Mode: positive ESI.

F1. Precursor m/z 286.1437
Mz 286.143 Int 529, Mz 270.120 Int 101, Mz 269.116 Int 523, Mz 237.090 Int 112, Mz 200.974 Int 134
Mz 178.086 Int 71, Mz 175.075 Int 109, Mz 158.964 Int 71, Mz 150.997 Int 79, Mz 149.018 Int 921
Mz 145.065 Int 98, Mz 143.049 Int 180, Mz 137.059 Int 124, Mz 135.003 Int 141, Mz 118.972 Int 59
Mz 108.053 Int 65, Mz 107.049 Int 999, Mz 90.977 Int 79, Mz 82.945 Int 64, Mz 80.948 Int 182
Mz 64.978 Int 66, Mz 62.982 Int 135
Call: Composition C17H20NO3+; not identified further. Elutes at 3.8 min.

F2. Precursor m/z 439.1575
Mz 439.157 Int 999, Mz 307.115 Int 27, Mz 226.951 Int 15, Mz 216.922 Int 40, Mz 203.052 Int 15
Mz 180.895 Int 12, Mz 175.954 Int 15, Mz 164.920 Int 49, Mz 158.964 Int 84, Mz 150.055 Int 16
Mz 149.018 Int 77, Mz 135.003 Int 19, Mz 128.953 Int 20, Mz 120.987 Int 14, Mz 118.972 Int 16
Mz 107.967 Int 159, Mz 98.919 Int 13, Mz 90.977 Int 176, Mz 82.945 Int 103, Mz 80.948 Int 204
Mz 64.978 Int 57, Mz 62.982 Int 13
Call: Mass differences fit C5H8O4 to 307.115. Low-mass fragments fit 150.055 C8H8NO2+. Elutes at 3.8 min.

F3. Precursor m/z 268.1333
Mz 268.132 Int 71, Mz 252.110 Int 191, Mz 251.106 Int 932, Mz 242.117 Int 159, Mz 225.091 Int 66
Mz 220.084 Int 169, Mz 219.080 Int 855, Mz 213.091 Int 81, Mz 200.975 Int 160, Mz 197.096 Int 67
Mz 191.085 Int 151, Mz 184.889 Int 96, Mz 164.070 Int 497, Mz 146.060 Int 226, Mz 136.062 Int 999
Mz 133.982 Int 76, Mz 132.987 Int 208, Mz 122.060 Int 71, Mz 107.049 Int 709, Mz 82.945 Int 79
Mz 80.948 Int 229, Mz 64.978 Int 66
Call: Likely formula C17H17NO2 ([M+H]+, ion C17H18NO2+). Elutes at 3.7 min.
Peak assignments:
- 107.049 C7H7O+ loss of C10H11NO
- 122.060 C7H8NO+ loss of C10H10O
- 146.060 C9H8NO+ loss of C8H10O
- 164.070 C9H10NO2+ loss of C8H8
- 191.085 C15H11+ loss of C2H7NO2
- 197.096 C14H13O+ loss of C3H5NO
- 213.091 C14H13O2+ loss of C3H5N
- 219.080 C16H11O+ loss of CH7NO
- 225.091 C15H13O2+ loss of C2H5N
- 242.117 C15H16NO2+ loss of C2H2
- 251.106 C17H15O2+ loss of NH3
- 268.132 precursor
Structure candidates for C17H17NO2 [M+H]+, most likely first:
- 1-methoxy-5,6,6a,7-tetrahydro-4H-dibenzo[de,g]quinolin-2-ol, COc1c(O)cc2c3c1-c1ccccc1CC3NCC2 0.21
- other 0.79

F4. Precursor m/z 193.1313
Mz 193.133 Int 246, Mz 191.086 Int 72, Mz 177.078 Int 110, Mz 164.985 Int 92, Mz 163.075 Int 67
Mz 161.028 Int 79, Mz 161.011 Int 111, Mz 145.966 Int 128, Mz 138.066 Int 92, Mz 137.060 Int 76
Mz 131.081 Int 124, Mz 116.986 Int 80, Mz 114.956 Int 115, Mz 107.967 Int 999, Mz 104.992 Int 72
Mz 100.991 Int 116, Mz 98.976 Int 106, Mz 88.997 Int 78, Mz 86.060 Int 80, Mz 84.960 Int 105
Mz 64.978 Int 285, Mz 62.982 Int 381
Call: Composition C9H18N2NaO+; not identified further. Another ion of the same compound would help confirm this. Elutes at 3.8 min.

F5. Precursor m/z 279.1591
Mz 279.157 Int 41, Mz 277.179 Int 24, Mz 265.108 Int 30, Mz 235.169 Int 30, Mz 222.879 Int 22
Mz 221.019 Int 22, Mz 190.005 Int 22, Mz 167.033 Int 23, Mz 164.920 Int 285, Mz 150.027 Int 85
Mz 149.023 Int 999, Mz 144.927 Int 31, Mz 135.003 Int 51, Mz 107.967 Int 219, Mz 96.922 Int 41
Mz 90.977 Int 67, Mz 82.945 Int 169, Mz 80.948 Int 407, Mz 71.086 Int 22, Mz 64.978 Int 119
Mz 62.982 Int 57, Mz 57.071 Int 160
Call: Likely formula C16H22O4 ([M+H]+, ion C16H23O4+). Much of the strong signal is not assigned to this ion. Elutes at 3.8 min.

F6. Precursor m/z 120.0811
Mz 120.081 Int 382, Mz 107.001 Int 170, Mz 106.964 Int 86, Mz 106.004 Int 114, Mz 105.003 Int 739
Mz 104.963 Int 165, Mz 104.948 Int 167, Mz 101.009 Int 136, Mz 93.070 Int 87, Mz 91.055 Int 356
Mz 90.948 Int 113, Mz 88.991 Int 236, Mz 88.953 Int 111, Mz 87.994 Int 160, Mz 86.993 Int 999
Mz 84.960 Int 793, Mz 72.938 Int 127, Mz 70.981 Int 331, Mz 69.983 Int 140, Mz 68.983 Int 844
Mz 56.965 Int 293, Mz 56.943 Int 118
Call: Best ion formula, uncertain: C8H10N+. This spectrum alone may not be enough to confirm it. Much of the strong signal is not assigned to this ion. Elutes at 3.8 min.

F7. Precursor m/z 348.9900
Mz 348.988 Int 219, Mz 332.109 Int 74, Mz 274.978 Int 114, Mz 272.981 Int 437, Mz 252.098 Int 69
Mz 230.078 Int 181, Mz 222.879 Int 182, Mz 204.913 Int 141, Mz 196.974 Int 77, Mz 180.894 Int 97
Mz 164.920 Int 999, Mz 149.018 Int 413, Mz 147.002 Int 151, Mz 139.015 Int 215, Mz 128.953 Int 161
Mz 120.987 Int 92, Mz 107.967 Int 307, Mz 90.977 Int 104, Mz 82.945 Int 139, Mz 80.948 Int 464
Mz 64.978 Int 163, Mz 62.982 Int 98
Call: Reads as inorganic or metal-containing ion. Elutes at 3.8 min.

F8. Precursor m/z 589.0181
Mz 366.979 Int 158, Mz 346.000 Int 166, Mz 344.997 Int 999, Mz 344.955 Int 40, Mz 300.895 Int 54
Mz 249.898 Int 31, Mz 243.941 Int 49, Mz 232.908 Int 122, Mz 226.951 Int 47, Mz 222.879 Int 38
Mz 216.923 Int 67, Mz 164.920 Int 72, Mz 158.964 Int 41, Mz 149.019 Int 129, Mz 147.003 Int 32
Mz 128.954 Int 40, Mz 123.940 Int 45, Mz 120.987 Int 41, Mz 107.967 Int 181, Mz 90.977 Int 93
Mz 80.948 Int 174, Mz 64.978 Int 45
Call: Reads as inorganic or metal-containing ion. Elutes at 3.7 min.

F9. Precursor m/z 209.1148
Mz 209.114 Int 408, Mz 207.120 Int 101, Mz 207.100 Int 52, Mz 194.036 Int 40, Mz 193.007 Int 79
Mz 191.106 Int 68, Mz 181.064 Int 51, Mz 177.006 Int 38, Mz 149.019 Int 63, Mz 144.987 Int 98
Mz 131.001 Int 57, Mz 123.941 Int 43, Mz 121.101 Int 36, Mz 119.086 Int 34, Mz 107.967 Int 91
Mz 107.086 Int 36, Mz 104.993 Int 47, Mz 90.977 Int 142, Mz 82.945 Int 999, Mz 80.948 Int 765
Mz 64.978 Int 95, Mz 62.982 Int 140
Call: Best ion formula, uncertain: C10H18NaO3+. This spectrum alone may not be enough to confirm it. Much of the strong signal is not assigned to this ion. Elutes at 3.8 min.

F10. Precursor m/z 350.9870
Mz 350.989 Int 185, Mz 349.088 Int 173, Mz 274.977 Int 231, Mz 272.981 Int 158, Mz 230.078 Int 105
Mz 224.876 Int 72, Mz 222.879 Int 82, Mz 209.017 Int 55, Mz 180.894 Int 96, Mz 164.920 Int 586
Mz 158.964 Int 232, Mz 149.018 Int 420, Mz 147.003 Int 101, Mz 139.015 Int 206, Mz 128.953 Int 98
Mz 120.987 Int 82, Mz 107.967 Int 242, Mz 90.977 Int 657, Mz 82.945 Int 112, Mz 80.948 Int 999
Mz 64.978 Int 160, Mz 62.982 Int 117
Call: Reads as inorganic or metal-containing ion. Elutes at 3.8 min.

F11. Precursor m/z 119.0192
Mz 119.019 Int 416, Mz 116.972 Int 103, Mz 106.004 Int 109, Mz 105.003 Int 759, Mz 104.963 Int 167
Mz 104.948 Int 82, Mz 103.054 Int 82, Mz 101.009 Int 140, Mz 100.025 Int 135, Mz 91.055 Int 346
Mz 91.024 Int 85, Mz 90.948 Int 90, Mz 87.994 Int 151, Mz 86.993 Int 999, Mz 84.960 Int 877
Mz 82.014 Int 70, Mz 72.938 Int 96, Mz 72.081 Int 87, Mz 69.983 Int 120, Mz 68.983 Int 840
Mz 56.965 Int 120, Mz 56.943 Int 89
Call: Probably not a sample metabolite as such: magnesium adduct ion, MgC2H7O4+. Elutes at 3.8 min.

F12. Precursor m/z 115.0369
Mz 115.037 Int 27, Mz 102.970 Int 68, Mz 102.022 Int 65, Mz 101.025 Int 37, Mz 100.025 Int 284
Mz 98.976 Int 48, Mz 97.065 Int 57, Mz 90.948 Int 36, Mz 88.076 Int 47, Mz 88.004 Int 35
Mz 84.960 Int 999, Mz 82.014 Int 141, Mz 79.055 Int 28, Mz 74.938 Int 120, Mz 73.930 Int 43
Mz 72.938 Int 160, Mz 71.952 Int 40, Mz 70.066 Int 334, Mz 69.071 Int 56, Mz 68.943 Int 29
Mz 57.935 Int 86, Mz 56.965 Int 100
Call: No confident match or formula. Elutes at 3.8 min.

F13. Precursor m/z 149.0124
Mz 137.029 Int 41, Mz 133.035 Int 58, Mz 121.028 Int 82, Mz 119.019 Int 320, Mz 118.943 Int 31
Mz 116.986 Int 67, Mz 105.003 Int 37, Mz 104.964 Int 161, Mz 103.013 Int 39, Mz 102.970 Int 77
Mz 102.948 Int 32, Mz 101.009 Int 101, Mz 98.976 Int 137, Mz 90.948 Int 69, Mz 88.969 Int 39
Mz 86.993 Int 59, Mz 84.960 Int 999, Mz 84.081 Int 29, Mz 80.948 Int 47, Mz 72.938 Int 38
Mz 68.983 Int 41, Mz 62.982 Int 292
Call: Reads as inorganic or metal-containing ion. Elutes at 3.7 min.

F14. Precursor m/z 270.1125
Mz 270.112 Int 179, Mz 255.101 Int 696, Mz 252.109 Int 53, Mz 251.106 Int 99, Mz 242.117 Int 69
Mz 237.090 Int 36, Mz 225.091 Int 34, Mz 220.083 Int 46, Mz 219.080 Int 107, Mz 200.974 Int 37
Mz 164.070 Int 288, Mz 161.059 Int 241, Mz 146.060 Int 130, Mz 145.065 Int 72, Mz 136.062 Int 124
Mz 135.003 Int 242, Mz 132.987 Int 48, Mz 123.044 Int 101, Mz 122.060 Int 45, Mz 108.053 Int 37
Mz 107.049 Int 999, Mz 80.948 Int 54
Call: Likely formula C16H15NO3 ([M+H]+, ion C16H16NO3+). Elutes at 3.7 min.
Peak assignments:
- 107.049 C7H7O+ loss of C9H9NO2
- 122.060 C7H8NO+ loss of C9H8O2
- 123.044 C7H7O2+ loss of C9H9NO
- 145.065 C10H9O+ loss of C6H7NO2
- 146.060 C9H8NO+ loss of C7H8O2
- 161.059 C10H9O2+ loss of C6H7NO
- 164.070 C9H10NO2+ loss of C7H6O
- 270.112 precursor

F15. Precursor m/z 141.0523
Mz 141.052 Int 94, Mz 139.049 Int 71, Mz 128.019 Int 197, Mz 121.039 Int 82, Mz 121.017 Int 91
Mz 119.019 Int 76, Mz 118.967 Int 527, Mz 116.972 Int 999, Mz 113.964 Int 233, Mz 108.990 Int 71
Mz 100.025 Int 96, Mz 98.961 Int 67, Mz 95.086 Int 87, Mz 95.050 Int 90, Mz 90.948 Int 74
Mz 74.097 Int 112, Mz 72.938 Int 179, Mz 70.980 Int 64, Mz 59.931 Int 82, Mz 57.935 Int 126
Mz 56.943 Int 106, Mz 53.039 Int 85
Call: No annotation. Elutes at 3.8 min.

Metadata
Organism: Nelumbo nucifera
Instrument: Q Exactive
Study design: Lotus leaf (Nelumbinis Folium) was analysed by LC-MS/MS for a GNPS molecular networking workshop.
Material: leaf
Method: Q Exactive
Dataset: Workshop molecular network
Repository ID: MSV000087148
